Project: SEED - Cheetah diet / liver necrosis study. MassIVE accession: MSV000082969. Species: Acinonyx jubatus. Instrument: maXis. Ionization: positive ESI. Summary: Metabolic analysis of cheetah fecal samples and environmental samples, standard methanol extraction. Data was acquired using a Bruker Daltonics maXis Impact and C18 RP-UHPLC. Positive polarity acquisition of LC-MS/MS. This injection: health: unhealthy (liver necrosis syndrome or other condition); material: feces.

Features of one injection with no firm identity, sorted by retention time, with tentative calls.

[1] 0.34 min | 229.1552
- 70.0661 | 1887 C4H8N+,
- 84.0816 | 241,
- 88.0762 | 679 C4H10NO+,
- 96.0812 | 685 C6H10N+,
- 98.0610 | 231,
- 114.0554 | 890 C5H8NO2+,
- 114.0917 | 454 C6H12NO+,
- 116.0711 | 370,
- 124.0771 | 420,
- 142.0868 | 10000 C7H12NO2+ (C4H9NO lost),
- 143.0899 | 605,
- 170.0829 | 333,
- 229.1550 | 7920 C11H21N2O3+ precursor
Call: Tentatively Tmap, CC(C(=O)N1CCCC1C(=O)[O-])[N+](C)(C)C (C11H21N2O3, [M]+). Confidence 0.68.
Ranked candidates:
- Tmap, CC(C(=O)N1CCCC1C(=O)[O-])[N+](C)(C)C as [M]+, p=68%
- C[N+](C)(C)CCC(=O)N1CCCC1C(=O)O as [M]+ (in silico), p=3%
- something else, p=29%

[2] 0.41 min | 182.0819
- 84.0848 | 678,
- 84.9619 | 626,
- 91.0546 | 10000 C7H7+ benzyl/tropylium,
- 92.0573 | 521,
- 95.0500 | 3337 C6H7O+ from *c1ccc(O)cc1,
- 97.9682 | 952,
- 103.0555 | 1225 C8H7+ (CH5NO3 lost),
- 107.0508 | 1967,
- 117.0576 | 878,
- 119.0504 | 3943 C8H7O+ (CH5NO2 lost),
- 120.0551 | 810,
- 121.0529 | 552,
- 122.0610 | 531 C7H8NO+ (C2H4O2 lost),
- 123.0441 | 3718 C7H7O2+ (C2H5NO lost),
- 136.0765 | 5571 C8H10NO+ tyrosine immonium,
- 137.0784 | 573,
- 147.0449 | 1125 C9H7O2+ (H2O + NH3 lost),
- 164.0720 | 836 C9H10NO2+ (H2O lost)
Call: [M+H]+ of C9H11NO3, probably Tyrosine, NC(Cc1ccc(O)cc1)C(=O)O. Likely class: Carboxylic acids and derivatives. Confidence 0.88.
Ranked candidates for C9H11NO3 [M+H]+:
- Tyrosine, NC(Cc1ccc(O)cc1)C(=O)O, p=88%
- something else, p=12%

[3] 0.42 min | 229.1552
- 70.0661 | 1477 C4H8N+,
- 96.0821 | 571,
- 114.0555 | 961 C5H8NO2+,
- 114.0922 | 502 C6H12NO+,
- 116.0718 | 395,
- 124.0764 | 474 C7H10NO+,
- 142.0869 | 10000 C7H12NO2+ (C4H9NO lost),
- 143.0896 | 771,
- 170.0815 | 356,
- 229.1548 | 9131 C11H21N2O3+ precursor
Call: Tentatively Tmap, CC(C(=O)N1CCCC1C(=O)[O-])[N+](C)(C)C (C11H21N2O3, [M]+). Confidence 0.69.
Ranked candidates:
- Tmap, CC(C(=O)N1CCCC1C(=O)[O-])[N+](C)(C)C as [M]+, p=69%
- C[N+](C)(C)CCC(=O)N1CCCC1C(=O)O as [M]+ (in silico), p=3%
- something else, p=28%

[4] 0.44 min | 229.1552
- 70.0662 | 2091 C4H8N+,
- 96.0811 | 567 C6H10N+,
- 114.0557 | 952 C5H8NO2+,
- 114.0916 | 519 C6H12NO+,
- 116.0708 | 242,
- 124.0759 | 464 C7H10NO+,
- 142.0865 | 10000 C7H12NO2+ (C4H9NO lost),
- 143.0904 | 650,
- 170.0825 | 241,
- 229.1549 | 8320 C11H21N2O3+ precursor
Call: Tentatively Tmap, CC(C(=O)N1CCCC1C(=O)[O-])[N+](C)(C)C (C11H21N2O3, [M]+). Confidence 0.69.
Ranked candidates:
- Tmap, CC(C(=O)N1CCCC1C(=O)[O-])[N+](C)(C)C as [M]+, p=69%
- C[N+](C)(C)CCC(=O)N1CCCC1C(=O)O as [M]+ (in silico), p=3%
- something else, p=28%

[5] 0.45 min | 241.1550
- 84.0815 | 1078 C5H10N+,
- 86.0595 | 272 C4H8NO+,
- 86.0968 | 262 C5H12N+,
- 91.0576 | 185,
- 98.0958 | 162 C6H12N+,
- 110.0703 | 665,
- 113.9638 | 307,
- 119.0494 | 226 C8H7O+,
- 127.0499 | 242 C5H7N2O2+,
- 128.1072 | 978 C7H14NO+,
- 129.1047 | 173,
- 130.0868 | 210 C6H12NO2+,
- 132.0658 | 256 C5H10NO3+,
- 136.0769 | 271 C8H10NO+,
- 144.1030 | 399 C7H14NO2+ (C5H7NO lost),
- 156.0780 | 158,
- 196.0976 | 1526 C10H14NO3+ (C2H7N lost),
- 241.1553 | 10000 C12H21N2O3+ precursor
Call: Ion formula probably C12H21N2O3+. Confidence 0.80.

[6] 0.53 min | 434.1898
- 127.0869 | 1821 C6H11N2O+,
- 151.0868 | 545 C8H11N2O+,
- 159.0599 | 974 C6H11N2OS+,
- 169.0974 | 5059 C8H13N2O2+,
- 170.1014 | 657,
- 183.1131 | 728 C9H15N2O2+,
- 201.0688 | 3220,
- 235.0578 | 750,
- 240.1715 | 761 C12H22N3O2+,
- 257.1983 | 852 C12H25N4O2+,
- 272.1437 | 784 C12H22N3O2S+,
- 289.1704 | 825 C12H25N4O2S+,
- 306.1300 | 815 C12H24N3O2S2+,
- 323.1580 | 2023 C12H27N4O2S2+,
- 374.1681 | 847 C15H28N5O2S2+ (C2H4O2 lost),
- 392.1803 | 1186 C15H30N5O3S2+ (C2H2O lost),
- 416.1803 | 927 C17H30N5O3S2+ (H2O lost),
- 434.1894 | 10000 C17H32N5O4S2+ precursor
Call: C17H32N5O4S2+; most likely C17H31N5O4S2 as [M+H]+. No structure assigned. Likely class: Carboxylic acids and derivatives. Confidence 0.85.

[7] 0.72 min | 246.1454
- 69.0694 | 623 C5H9+,
- 84.0810 | 439 C5H10N+,
- 85.0405 | 471 C3H5N2O+,
- 86.0972 | 1769 C5H12N+,
- 87.0564 | 891 C3H7N2O+,
- 96.0823 | 348,
- 98.0244 | 1175 C4H4NO2+,
- 110.0241 | 5732 C5H4NO2+,
- 113.1074 | 6196 C6H13N2+,
- 124.0402 | 1444 C6H6NO2+,
- 138.0933 | 348,
- 141.1027 | 10000 C7H13N2O+,
- 142.1043 | 1102,
- 155.1187 | 943 C8H15N2O+ (C2H5NO3 lost),
- 166.0867 | 5933 C9H12NO2+ (CH8N2O2 lost),
- 167.0908 | 432,
- 187.1073 | 1133,
- 212.0904 | 933
Call: Tentatively Asn-Leu, CC(C)CC(NC(=O)C(N)CC(N)=O)C(=O)O or a related isomer (C10H19N3O4, [M+H]+). Likely class: Carboxylic acids and derivatives. Confidence 0.65.
Ranked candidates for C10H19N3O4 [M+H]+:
- Asn-Leu, CC(C)CC(NC(=O)C(N)CC(N)=O)C(=O)O, p=65%
- Asparaginyl-Isoleucine, CCC(C)C(NC(=O)C(N)CC(N)=O)C(=O)O, p=4%
- something else, p=31%

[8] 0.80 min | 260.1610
- 72.0829 | 725,
- 83.0619 | 4880,
- 84.0449 | 10000 C4H6NO+,
- 84.0649 | 646,
- 84.0819 | 1228 C5H10N+,
- 85.0492 | 812,
- 86.0973 | 9043 C5H12N+,
- 87.0996 | 695,
- 96.0453 | 710 C5H6NO+,
- 101.0723 | 692,
- 102.0562 | 835 C4H8NO2+,
- 110.0725 | 978 C5H8N3+,
- 132.1024 | 3113 C6H14NO2+,
- 196.1464 | 1843,
- 197.1288 | 4546 C10H17N2O2+ (CH5NO2 lost),
- 198.1297 | 925,
- 242.1502 | 4087 C11H20N3O3+ (H2O lost),
- 243.1368 | 858
Call: Tentatively Gln-Leu, CC(C)CC(NC(=O)C(N)CCC(N)=O)C(=O)O or a related isomer (C11H21N3O4, [M+H]+). Likely class: Carboxylic acids and derivatives. Confidence 0.54.
Ranked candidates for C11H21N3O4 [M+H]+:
- Gln-Leu, CC(C)CC(NC(=O)C(N)CCC(N)=O)C(=O)O, p=54%
- Gln-Ile, CCC(C)C(NC(=O)C(N)CCC(N)=O)C(=O)O, p=5%
- something else, p=41%

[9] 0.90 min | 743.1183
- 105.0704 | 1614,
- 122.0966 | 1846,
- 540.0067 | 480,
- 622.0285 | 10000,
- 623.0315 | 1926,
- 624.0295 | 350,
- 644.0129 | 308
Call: Low-mass fragments fit 122.0966 C8H12N+, 105.0704 C8H9+.

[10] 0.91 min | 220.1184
- 72.0456 | 513 C3H6NO+,
- 77.0395 | 1053 C6H5+,
- 83.0505 | 533,
- 90.0546 | 709 C3H8NO2+,
- 91.0563 | 520,
- 93.0691 | 594,
- 95.0496 | 1445 C6H7O+,
- 96.0790 | 703,
- 98.0238 | 1755 C4H4NO2+,
- 103.0537 | 4807 C8H7+,
- 105.0706 | 5771 C8H9+,
- 106.0729 | 729,
- 120.0810 | 10000 C8H10N+,
- 122.0967 | 1904 C8H12N+ (CH6O5 lost),
- 124.0758 | 2457 C7H10NO+ (C2H8O4 lost),
- 142.0867 | 1661 C7H12NO2+ (C2H6O3 lost),
- 184.0979 | 2094 C9H14NO3+ (2 H2O lost),
- 202.1066 | 851
Call: [M+H]+ of C9H17NO5, probably pantothenic acid, CC(C)(CO)C(O)C(=O)NCCC(=O)O. Confidence 0.75.
Ranked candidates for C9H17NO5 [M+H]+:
- pantothenic acid, CC(C)(CO)C(O)C(=O)NCCC(=O)O, p=75%
- something else, p=25%

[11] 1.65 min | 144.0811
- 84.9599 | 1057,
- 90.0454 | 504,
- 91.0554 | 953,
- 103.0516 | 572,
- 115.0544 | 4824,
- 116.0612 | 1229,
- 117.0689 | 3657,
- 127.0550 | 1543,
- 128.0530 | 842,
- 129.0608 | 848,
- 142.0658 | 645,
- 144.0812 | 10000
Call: Composition C10H10N+; not identified further. This scan alone may not settle the call.

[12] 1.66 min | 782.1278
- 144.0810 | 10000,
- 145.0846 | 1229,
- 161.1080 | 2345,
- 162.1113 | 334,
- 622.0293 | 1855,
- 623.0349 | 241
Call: Low-mass fragments fit 161.1080 C10H13N2+, 144.0810 C10H10N+.

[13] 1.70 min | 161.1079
- 91.0546 | 659 C7H7+ (C3H6N2 lost),
- 103.0550 | 327,
- 115.0550 | 1544 C9H7+ (CH6N2 lost),
- 116.0592 | 370,
- 117.0685 | 1996,
- 118.0699 | 331,
- 127.0535 | 650,
- 128.0516 | 459,
- 142.0655 | 382,
- 143.0732 | 3979 C10H9N+•,
- 144.0811 | 10000 C10H10N+ (NH3 lost),
- 145.0837 | 1182,
- 155.0611 | 833
Call: [M+H]+ of C10H12N2, probably Tryptamine, NCCc1c[nH]c2ccccc12. Likely class: Indoles and derivatives. Confidence 0.83.
Ranked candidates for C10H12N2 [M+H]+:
- Tryptamine, NCCc1c[nH]c2ccccc12, p=83%
- something else, p=17%

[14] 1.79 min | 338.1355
- 84.0449 | 486 C4H6NO+,
- 86.0975 | 514 C5H12N+,
- 100.0234 | 486,
- 103.0557 | 559,
- 120.0817 | 10000 C8H10N+,
- 121.0857 | 1321,
- 127.0518 | 1592,
- 129.1007 | 553,
- 131.0487 | 548 C9H7O+,
- 149.0599 | 457 C9H9O2+,
- 156.0781 | 745 C6H10N3O2+,
- 166.0866 | 3191 C9H12NO2+,
- 173.0565 | 836 C6H9N2O4+,
- 218.0807 | 474,
- 221.1278 | 604,
- 235.1102 | 1818,
- 281.1109 | 1129
Call: Tentatively Gly-Asp-Phe, NCC(=O)NC(CC(=O)O)C(=O)NC(Cc1ccccc1)C(=O)O or a related isomer (C15H19N3O6, [M+H]+). Confidence 0.52.
Ranked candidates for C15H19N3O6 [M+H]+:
- Gly-Asp-Phe, NCC(=O)NC(CC(=O)O)C(=O)NC(Cc1ccccc1)C(=O)O, p=36%
- something else, p=64%

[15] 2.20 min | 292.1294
- 86.0956 | 1113,
- 110.0729 | 640,
- 115.0547 | 423 C9H7+,
- 118.0632 | 690,
- 120.0836 | 607,
- 130.0676 | 1080,
- 132.0792 | 1698,
- 136.0766 | 1348 C8H10NO+,
- 144.0794 | 1593,
- 146.0619 | 5166,
- 158.0821 | 579 C7H12NO3+,
- 159.0934 | 1526,
- 165.0557 | 601 C9H9O3+,
- 170.0599 | 913 C11H8NO+,
- 187.0880 | 434 C11H11N2O+,
- 188.0706 | 10000 C11H10NO2+,
- 205.1000 | 1008
Call: Tentatively NC(CO)C(=O)NC(Cc1c[nH]c2ccccc12)C(=O)O or a related isomer (C14H17N3O4, [M+H]+). Likely class: Carboxylic acids and derivatives. Confidence 0.57.
Ranked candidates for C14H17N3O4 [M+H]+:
- NC(CO)C(=O)NC(Cc1c[nH]c2ccccc12)C(=O)O, p=57%
- something else, p=43%

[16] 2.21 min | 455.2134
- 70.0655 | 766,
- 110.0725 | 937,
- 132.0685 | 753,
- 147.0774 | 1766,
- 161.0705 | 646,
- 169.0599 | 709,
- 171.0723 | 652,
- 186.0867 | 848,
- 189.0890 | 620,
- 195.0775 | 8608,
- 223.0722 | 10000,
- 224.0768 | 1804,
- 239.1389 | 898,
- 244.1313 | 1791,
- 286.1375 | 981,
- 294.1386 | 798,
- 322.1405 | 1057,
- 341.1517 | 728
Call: Low-mass fragments fit 70.0655 C4H8N+.

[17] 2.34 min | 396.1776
- 84.0453 | 990 C4H6NO+,
- 102.0535 | 571,
- 110.0704 | 909,
- 116.0695 | 571,
- 120.0811 | 10000 C8H10N+,
- 121.0849 | 1429,
- 129.1049 | 939,
- 136.0776 | 558,
- 155.0828 | 668 C7H11N2O2+,
- 186.0914 | 601 C12H12NO+,
- 187.1077 | 516 C8H15N2O3+,
- 192.9797 | 694,
- 209.0549 | 647,
- 211.1107 | 499,
- 213.0875 | 563 C9H13N2O4+,
- 231.0983 | 1578 C9H15N2O5+,
- 249.1237 | 3198 C13H17N2O3+,
- 294.1428 | 956
Call: Tentatively Phe-Glu-Thr, CC(O)C(NC(=O)C(CCC(=O)O)NC(=O)C(N)Cc1ccccc1)C(=O)O or a related isomer (C18H25N3O7, [M+H]+). Confidence 0.52.
Ranked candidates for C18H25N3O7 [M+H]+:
- Phe-Glu-Thr, CC(O)C(NC(=O)C(CCC(=O)O)NC(=O)C(N)Cc1ccccc1)C(=O)O, p=29%
- Glu-Phe-Thr, CC(O)C(NC(=O)C(Cc1ccccc1)NC(=O)C(N)CCC(=O)O)C(=O)O, p=20%
- something else, p=51%

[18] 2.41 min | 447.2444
- 72.0820 | 1075,
- 86.0970 | 3840 C5H12N+,
- 102.0550 | 1979 C4H8NO2+,
- 128.0702 | 1238 C6H10NO2+,
- 129.0675 | 1003,
- 129.1018 | 1926 C6H13N2O+,
- 138.0546 | 970 C7H8NO2+,
- 157.0958 | 1467,
- 159.0776 | 924 C6H11N2O3+,
- 197.1279 | 2183,
- 201.1231 | 9868 C9H17N2O3+,
- 202.1238 | 1075,
- 214.1233 | 1127 C14H16NO+,
- 215.1402 | 3408 C10H19N2O3+,
- 219.1316 | 1560,
- 229.1174 | 10000,
- 230.1225 | 898,
- 243.1349 | 1671 C11H19N2O4+
Call: C19H35N4O8+; most likely C19H34N4O8 as [M+H]+. No structure assigned. Likely class: Polypeptides. Confidence 0.93.
Ranked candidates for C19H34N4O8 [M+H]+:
- CC(C)CC(NC(=O)C(CCC(=O)O)NC(=O)C(N)C(C)C)C(=O)NC(CO)C(=O)O (in silico), p=12%
- CCC(C)C(NC(=O)C(CCC(=O)O)NC(=O)C(N)C(C)C)C(=O)NC(CO)C(=O)O (in silico), p=5%
- something else, p=83%

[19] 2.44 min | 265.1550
- 84.0449 | 397,
- 84.0805 | 833 C5H10N+,
- 86.0965 | 568 C5H12N+,
- 102.0483 | 440,
- 103.0534 | 2308,
- 105.0648 | 369,
- 110.0716 | 714,
- 120.0808 | 10000 C8H10N+,
- 121.0852 | 1357,
- 122.0759 | 487,
- 126.0578 | 412,
- 129.1027 | 998 C6H13N2O+,
- 130.0865 | 364
Call: [M+H]+ of C14H20N2O3; probably Phenylalanylvaline, CC(C)C(NC(=O)C(N)Cc1ccccc1)C(=O)O or a near isomer. Likely class: Carboxylic acids and derivatives. Confidence 0.89.
Ranked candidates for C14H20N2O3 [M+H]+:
- Phenylalanylvaline, CC(C)C(NC(=O)C(N)Cc1ccccc1)C(=O)O, p=89%
- something else, p=11%

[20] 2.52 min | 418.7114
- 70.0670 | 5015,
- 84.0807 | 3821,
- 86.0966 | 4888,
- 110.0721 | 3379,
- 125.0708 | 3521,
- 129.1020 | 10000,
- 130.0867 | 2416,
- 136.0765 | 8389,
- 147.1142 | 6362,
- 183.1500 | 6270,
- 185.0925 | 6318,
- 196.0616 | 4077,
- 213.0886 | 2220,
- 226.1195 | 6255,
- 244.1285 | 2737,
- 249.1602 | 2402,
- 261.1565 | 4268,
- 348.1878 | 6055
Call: Low-mass fragments fit 136.0765 C8H10NO+, 130.0867 C6H12NO2+, 86.0966 C5H12N+, 84.0807 C5H10N+. Often a marker: 136.0765 (tyrosine immonium), 86.0966 (leucine or isoleucine immonium), 84.0807 (lysine or pipecolate immonium); isomers are possible.

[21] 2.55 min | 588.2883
- 70.0655 | 920 C4H8N+,
- 86.0976 | 1072 C5H12N+,
- 126.0552 | 1575 C6H8NO2+,
- 129.1029 | 872 C6H13N2O+,
- 138.0584 | 707,
- 185.0953 | 787,
- 197.1252 | 726 C5H17N4O4+,
- 199.1077 | 853 C9H15N2O3+,
- 203.1050 | 2883 C11H13N3O+•,
- 215.1393 | 4167 C10H19N2O3+,
- 217.1180 | 967,
- 239.1161 | 782,
- 243.1361 | 1199,
- 244.1666 | 834 C11H22N3O3+,
- 245.1130 | 10000 C10H17N2O5+,
- 246.1147 | 1575,
- 326.1705 | 1366 C15H24N3O5+,
- 346.1591 | 1953 C9H24N5O9+
Call: C25H42N5O11+; most likely C25H41N5O11 as [M+H]+. No structure assigned. Confidence 0.76.
Ranked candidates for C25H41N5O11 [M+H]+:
- CC(C)CC(N)C(=O)NC(CCC(=O)O)C(=O)NC(C(=O)NC(CCC(=O)O)C(=O)N1CCCC1C(=O)O)C(C)O (in silico), p=12%
- CC(C)CC(N)C(=O)N1CCCC1C(=O)NC(CCC(=O)O)C(=O)NC(C(=O)NC(CCC(=O)O)C(=O)O)C(C)O, p=3%
- CC(C)CC(NC(=O)C(CCC(=O)O)NC(=O)C(NC(=O)C1CCCN1C(=O)C(N)CCC(=O)O)C(C)O)C(=O)O, p=3%
- something else, p=82%

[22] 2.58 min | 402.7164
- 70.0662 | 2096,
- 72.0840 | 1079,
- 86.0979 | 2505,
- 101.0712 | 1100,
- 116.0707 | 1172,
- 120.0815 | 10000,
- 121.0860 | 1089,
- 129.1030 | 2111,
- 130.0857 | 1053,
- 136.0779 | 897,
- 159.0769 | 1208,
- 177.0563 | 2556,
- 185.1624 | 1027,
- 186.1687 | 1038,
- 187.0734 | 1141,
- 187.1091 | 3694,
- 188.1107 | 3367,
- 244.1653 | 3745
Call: Low-mass fragments fit 159.0769 C6H11N2O3+, 129.1030 C6H13N2O+, 120.0815 C8H10N+, 116.0707 C5H10NO2+, 101.0712 C4H9N2O+. Often a marker: 120.0815 (phenylalanine immonium); isomers are possible.

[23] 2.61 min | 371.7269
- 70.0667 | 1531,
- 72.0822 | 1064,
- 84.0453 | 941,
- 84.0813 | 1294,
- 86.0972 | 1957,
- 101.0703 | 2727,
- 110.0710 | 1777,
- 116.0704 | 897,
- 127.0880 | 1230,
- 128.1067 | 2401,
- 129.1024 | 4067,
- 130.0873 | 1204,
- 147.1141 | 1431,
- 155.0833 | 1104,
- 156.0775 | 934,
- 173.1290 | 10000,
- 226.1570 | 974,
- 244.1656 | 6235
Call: Low-mass fragments fit 130.0873 C6H12NO2+, 116.0704 C5H10NO2+, 110.0710 C5H8N3+, 86.0972 C5H12N+, 84.0813 C5H10N+, 84.0453 C4H6NO+. Often a marker: 110.0710 (histidine immonium), 86.0972 (leucine or isoleucine immonium); isomers are possible.

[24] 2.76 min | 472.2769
- 70.0661 | 784 C4H8N+,
- 72.0822 | 431,
- 86.0976 | 252,
- 159.1133 | 4951 C7H15N2O2+,
- 160.1162 | 427,
- 173.0942 | 201,
- 187.1085 | 10000 C8H15N2O3+,
- 188.1117 | 1168,
- 286.1764 | 431 C13H24N3O4+
Call: Ion formula probably C21H38N5O7+. Confidence 0.53.

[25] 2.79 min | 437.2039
- 116.0711 | 1255 C5H10NO2+,
- 122.0600 | 291,
- 133.0775 | 307,
- 161.0711 | 336,
- 166.0508 | 271,
- 167.0830 | 241,
- 195.0771 | 9453 C9H11N2O3+,
- 196.0809 | 1104,
- 213.0883 | 209,
- 223.0718 | 10000 C10H11N2O4+,
- 224.0745 | 1307,
- 232.1449 | 380,
- 294.1452 | 671 C14H20N3O4+,
- 322.1406 | 451 C15H20N3O5+
Call: Ion formula probably C20H29N4O7+. Confidence 0.58.
